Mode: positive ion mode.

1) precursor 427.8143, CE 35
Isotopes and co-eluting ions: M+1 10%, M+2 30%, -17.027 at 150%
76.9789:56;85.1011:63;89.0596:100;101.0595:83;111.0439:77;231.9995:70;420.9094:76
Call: Reads as inorganic or metal-containing ion. A better scan would help confirm this. RT = 1.2 min

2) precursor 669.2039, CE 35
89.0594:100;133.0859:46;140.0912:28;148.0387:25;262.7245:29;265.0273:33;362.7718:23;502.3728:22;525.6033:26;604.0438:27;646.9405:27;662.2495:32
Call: Fragments with one fitting formula: 133.0859 C6H13O3+, 89.0594 C4H9O2+. RT = 1.1 min

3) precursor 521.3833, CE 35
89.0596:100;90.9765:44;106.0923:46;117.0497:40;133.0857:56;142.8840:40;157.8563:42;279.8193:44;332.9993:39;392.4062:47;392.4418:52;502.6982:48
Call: Best ion formula, uncertain: C31H53O6+. Some main peaks are unassigned, so the spectrum may be mixed. RT = 0.6 min

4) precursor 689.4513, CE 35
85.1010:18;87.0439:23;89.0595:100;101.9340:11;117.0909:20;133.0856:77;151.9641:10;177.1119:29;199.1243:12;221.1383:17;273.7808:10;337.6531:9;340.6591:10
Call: Fragments with one fitting formula: 133.0856 C6H13O3+, 117.0909 C6H13O2+, 89.0595 C4H9O2+, 87.0439 C4H7O2+, 85.1010 C6H13+. RT = 0.7 min

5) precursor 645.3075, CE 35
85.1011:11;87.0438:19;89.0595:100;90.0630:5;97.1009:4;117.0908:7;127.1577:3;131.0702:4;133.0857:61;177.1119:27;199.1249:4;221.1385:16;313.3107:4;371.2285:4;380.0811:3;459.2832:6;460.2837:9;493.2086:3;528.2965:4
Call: Fragments with one fitting formula: 133.0857 C6H13O3+, 117.0908 C6H13O2+, 89.0595 C4H9O2+, 87.0438 C4H7O2+, 85.1011 C6H13+. RT = 0.6 min

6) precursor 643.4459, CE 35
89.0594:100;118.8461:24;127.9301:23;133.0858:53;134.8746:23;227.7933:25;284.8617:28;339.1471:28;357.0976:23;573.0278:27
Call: Fragments with one fitting formula: 133.0858 C6H13O3+, 89.0594 C4H9O2+. Ranked ion formulas (unconfirmed): C32H69O8P2+, score 0.21. RT = 1.0 min

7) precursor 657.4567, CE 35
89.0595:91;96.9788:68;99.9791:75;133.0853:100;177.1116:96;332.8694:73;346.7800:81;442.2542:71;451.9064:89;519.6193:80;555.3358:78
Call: Best ion formula, uncertain: C36H65O10+. Some main peaks are unassigned, so the spectrum may be mixed. RT = 1.0 min

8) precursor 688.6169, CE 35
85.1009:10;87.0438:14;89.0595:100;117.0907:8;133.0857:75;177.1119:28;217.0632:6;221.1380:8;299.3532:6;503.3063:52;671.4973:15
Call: Fragments with one fitting formula: 133.0857 C6H13O3+, 117.0907 C6H13O2+, 89.0595 C4H9O2+, 87.0438 C4H7O2+, 85.1009 C6H13+. RT = 0.8 min

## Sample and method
Organism or sample type: Homo sapiens
Mass spectrometer: Obitrap ID-X Tribrid
Clinical group: deceased body donor
Time: 2-10 days (fresh, pre-placement)
Material: tibial bone
Method: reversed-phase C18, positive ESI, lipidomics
Decomposition stage: Fresh
Project: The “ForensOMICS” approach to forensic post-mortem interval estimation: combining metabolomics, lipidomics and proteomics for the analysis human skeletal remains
